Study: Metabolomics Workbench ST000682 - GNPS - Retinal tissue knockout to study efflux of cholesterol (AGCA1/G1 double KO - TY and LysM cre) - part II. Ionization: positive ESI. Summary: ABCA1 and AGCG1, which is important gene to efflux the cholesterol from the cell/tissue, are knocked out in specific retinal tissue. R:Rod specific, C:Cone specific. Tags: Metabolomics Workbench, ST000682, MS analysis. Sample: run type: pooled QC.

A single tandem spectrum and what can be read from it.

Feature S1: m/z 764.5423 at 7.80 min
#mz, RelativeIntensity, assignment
756.575, 64, 
662.571, 6, 
645.542, 3, 
627.538, 3, 
623.507, 4, 
615.568, 3, 
591.496, 100, C37H67O5+
586.550, 5, 
579.538, 12, C37H71O4+
551.502, 14, C35H67O4+
392.293, 7, 
365.307, 13, C23H41O3+
363.286, 3, 
339.287, 3, 
313.276, 6, 
184.072, 5, C5H15NO4P+
Call: Ion formula probably C40H79NO10P+. Likely class: Glycerophospholipids.
